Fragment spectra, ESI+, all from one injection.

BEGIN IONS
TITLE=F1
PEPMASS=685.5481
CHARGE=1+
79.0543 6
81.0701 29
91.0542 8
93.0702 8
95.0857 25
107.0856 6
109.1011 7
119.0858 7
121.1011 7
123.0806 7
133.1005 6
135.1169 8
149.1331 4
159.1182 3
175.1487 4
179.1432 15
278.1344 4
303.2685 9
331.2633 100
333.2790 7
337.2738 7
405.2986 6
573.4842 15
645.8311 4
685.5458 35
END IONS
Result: Tentative formulas, best first: C37H73N4O7+ (score 0.62, explains 93%). If C37H73N4O7+: assigned ions: 573.4842 C32H65N2O6+, 337.2738 C21H37O3+, 333.2790 C22H37O2+, 331.2633 C22H35O2+, 303.2685 C21H35O+, 179.1432 C12H19O+, 175.1487 C13H19+, 135.1169 C10H15+, 133.1005 C10H13+, 123.0806 C8H11O+, 121.1011 C9H13+, 119.0858 C9H11+, 109.1011 C8H13+, 107.0856 C8H11+, 95.0857 C7H11+, 93.0702 C7H9+, 91.0542 C7H7+, 81.0701 C6H9+, 79.0543 C6H7+. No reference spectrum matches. It comes off at 395 s.

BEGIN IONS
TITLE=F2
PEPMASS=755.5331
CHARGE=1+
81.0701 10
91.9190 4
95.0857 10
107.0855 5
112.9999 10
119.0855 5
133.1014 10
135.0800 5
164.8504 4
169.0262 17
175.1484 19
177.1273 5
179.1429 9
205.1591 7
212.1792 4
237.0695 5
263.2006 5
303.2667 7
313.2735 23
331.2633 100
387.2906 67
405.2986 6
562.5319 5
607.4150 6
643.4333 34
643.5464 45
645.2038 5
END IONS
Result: Low-mass fragments fit 133.1014 C10H13+, 107.0855 C8H11+, 95.0857 C7H11+, 81.0701 C6H9+. No formula scored well. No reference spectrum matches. It comes off at 402 s.

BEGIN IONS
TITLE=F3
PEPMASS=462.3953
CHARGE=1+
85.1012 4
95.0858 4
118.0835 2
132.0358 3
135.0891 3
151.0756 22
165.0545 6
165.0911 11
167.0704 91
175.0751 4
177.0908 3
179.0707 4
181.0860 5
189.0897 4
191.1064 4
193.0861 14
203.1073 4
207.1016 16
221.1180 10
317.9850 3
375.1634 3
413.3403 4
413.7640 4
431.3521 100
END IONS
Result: Losses from the precursor: CH5N to 431.3521. Tentative formulas, best first: C29H52NO3+ (score 0.82, explains 91%). If right, neutral C29H51NO3, [M+H]+. If C29H52NO3+: assigned ions: 431.3521 C28H47O3+, 221.1180 C13H17O3+, 207.1016 C12H15O3+, 193.0861 C11H13O3+, 181.0860 C10H13O3+, 167.0704 C9H11O3+, 165.0911 C10H13O2+, 165.0545 C9H9O3+, 151.0756 C9H11O2+, 95.0858 C7H11+. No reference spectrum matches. It comes off at 404 s.

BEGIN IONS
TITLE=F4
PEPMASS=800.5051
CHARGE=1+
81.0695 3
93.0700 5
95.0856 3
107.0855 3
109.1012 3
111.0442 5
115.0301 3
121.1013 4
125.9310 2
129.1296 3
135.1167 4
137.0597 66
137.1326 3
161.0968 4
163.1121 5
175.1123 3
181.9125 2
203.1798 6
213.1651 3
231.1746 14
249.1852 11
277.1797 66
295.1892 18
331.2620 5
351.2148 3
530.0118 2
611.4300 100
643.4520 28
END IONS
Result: Low-mass fragments fit 111.0442 C6H7O2+, 93.0700 C7H9+. No formula scored well. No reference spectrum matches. It comes off at 412 s.

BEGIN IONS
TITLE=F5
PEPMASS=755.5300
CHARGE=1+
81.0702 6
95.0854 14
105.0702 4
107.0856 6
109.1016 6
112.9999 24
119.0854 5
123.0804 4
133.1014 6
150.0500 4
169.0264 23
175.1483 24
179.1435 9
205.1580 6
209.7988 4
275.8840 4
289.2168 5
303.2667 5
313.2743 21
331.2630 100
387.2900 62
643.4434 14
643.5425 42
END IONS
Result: Low-mass fragments fit 133.1014 C10H13+, 119.0854 C9H11+, 109.1016 C8H13+, 107.0856 C8H11+, 95.0854 C7H11+, 81.0702 C6H9+. No formula scored well. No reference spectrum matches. It comes off at 398 s.

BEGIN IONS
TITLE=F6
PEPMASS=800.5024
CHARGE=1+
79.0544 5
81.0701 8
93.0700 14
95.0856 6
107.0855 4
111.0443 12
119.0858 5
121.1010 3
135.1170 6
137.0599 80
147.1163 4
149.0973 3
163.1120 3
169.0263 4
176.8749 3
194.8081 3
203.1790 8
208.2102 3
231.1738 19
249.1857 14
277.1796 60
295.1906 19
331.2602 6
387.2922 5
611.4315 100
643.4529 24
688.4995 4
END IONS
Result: Low-mass fragments fit 137.0599 C8H9O2+, 135.1170 C10H15+, 111.0443 C6H7O2+, 95.0856 C7H11+, 93.0700 C7H9+, 81.0701 C6H9+, 79.0544 C6H7+. No formula scored well. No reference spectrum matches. It comes off at 409 s.

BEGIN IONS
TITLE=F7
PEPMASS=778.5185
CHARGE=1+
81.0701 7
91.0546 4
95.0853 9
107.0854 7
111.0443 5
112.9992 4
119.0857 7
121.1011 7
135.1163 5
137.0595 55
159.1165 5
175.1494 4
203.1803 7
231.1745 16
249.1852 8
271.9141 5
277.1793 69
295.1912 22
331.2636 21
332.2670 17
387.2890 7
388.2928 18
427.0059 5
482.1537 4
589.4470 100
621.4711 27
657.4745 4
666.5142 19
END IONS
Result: Low-mass fragments fit 159.1165 C12H15+, 135.1163 C10H15+, 121.1011 C9H13+, 119.0857 C9H11+, 111.0443 C6H7O2+, 107.0854 C8H11+, 95.0853 C7H11+, 81.0701 C6H9+. No formula scored well. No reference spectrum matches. It comes off at 397 s.

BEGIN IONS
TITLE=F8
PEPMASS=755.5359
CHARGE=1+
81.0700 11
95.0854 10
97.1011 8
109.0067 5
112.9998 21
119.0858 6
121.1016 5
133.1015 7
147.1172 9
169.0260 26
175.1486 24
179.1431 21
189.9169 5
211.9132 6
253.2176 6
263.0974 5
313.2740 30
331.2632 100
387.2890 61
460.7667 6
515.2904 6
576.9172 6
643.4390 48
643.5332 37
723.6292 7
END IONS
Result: Low-mass fragments fit 147.1172 C11H15+, 133.1015 C10H13+, 121.1016 C9H13+, 119.0858 C9H11+, 97.1011 C7H13+, 95.0854 C7H11+, 81.0700 C6H9+. No formula scored well. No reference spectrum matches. It comes off at 395 s.

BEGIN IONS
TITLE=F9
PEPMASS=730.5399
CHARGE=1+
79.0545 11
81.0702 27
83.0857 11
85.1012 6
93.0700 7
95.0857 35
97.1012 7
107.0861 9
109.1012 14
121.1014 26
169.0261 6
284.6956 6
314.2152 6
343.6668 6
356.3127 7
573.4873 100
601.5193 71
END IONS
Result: Ion formula probably C40H77NO8P+. (p = 0.55). It comes off at 395 s.
Peak assignments: 79.0545: C6H7+ | 81.0702: C6H9+ | 83.0857: C6H11+ | 85.1012: C6H13+ | 93.0700: C7H9+ | 95.0857: C7H11+ | 97.1012: C7H13+ | 107.0861: C8H11+ | 109.1012: C8H13+ | 121.1014: C9H13+ | 169.0261: C4H10O5P+ | 573.4873: C37H65O4+ | 601.5193: C39H69O4+

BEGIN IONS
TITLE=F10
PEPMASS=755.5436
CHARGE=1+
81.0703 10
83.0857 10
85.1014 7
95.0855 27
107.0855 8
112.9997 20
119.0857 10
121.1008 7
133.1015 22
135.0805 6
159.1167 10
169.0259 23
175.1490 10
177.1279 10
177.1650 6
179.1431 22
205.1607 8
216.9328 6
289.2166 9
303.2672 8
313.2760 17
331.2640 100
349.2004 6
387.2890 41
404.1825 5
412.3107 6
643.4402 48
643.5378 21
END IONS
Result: Ion formula probably C42H77NO8P+. The selected precursor is its M+1 isotope peak. (p = 0.52). It comes off at 403 s.

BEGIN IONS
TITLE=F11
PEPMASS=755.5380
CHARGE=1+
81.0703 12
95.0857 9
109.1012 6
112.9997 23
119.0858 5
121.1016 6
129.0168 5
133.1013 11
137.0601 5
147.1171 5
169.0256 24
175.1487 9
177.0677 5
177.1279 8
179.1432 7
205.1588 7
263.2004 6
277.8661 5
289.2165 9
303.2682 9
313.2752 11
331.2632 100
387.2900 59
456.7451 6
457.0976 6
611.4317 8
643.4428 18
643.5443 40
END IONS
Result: Low-mass fragments fit 147.1171 C11H15+, 137.0601 C8H9O2+, 133.1013 C10H13+, 121.1016 C9H13+, 119.0858 C9H11+, 109.1012 C8H13+, 95.0857 C7H11+, 81.0703 C6H9+. Tentative formulas, best first: C46H76O6P+ (score 0.49, explains 84%). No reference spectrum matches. It comes off at 405 s.

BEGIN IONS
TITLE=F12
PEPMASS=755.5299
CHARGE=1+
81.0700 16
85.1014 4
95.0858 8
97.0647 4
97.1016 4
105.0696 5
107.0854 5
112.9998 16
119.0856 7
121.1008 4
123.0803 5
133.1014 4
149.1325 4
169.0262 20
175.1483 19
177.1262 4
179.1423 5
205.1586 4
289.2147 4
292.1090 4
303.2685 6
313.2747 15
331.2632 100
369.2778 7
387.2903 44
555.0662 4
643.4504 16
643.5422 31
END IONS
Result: Low-mass fragments fit 119.0856 C9H11+, 107.0854 C8H11+, 105.0696 C8H9+, 95.0858 C7H11+, 81.0700 C6H9+. No formula scored well. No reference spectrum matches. It comes off at 391 s.

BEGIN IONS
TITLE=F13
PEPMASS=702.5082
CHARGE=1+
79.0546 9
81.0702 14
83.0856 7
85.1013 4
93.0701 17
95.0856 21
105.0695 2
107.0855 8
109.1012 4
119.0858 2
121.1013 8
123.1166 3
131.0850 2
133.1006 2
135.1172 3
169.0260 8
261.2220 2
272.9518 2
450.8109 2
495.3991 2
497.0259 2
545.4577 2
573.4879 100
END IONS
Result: Tentatively CCC=CCC=CCC=CCCCCCCCC(=O)OC(COC(=O)CCCCCCCCCCCCCCC)COP(=O)(O)OC or a related isomer (C38H69O8P, [M+NH4]+). Class: Glycerophospholipids. (p = 0.61). It comes off at 413 s.
Ranked candidates for C38H69O8P [M+NH4]+: CCC=CCC=CCC=CCCCCCCCC(=O)OC(COC(=O)CCCCCCCCCCCCCCC)COP(=O)(O)OC (0.61) | CCC=CCC=CCC=CCCCCCCCC(=O)OCC(COP(=O)(O)OC)OC(=O)CCCCCCCCCCCCCCC (in silico) (0.04) | not listed (0.35)
Peak assignments: 79.0546: C6H7+ | 81.0702: C6H9+ | 83.0856: C6H11+ | 85.1013: C6H13+ | 93.0701: C7H9+ | 95.0856: C7H11+ | 107.0855: C8H11+ | 109.1012: C8H13+ | 121.1013: C9H13+ | 169.0260: C4H10O5P+ | 573.4879: C37H65O4+

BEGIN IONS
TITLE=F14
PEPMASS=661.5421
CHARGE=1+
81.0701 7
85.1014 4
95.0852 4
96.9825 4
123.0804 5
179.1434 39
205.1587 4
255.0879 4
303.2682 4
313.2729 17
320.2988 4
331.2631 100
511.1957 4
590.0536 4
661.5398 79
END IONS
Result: Tentative formulas, best first: C41H73O6+ (score 0.51, explains 77%). If right, neutral C41H72O6, [M+H]+. If C41H73O6+: fragments: 331.2631 C22H35O2+, 313.2729 C19H37O3+, 303.2682 C21H35O+, 205.1587 C14H21O+, 179.1434 C12H19O+, 123.0804 C8H11O+, 95.0852 C7H11+, 85.1014 C6H13+, 81.0701 C6H9+. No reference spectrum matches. It comes off at 412 s.

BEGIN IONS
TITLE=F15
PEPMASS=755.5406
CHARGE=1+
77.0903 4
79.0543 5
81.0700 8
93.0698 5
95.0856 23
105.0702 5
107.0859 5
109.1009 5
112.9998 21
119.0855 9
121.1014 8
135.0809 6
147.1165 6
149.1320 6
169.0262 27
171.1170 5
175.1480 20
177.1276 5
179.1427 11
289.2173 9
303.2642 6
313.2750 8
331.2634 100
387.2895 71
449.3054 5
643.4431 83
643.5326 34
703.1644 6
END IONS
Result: A weak lead: PA 39:5, C42H73O8P, [M+NH4]+. The selected precursor is its M+1 isotope peak. (p = 0.62). It comes off at 395 s.

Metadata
Sample origin: Cucumis melo
MS platform: Q Exactive
Material: leaf 6
Treatment: uninoculated control
Project: bacterized plants
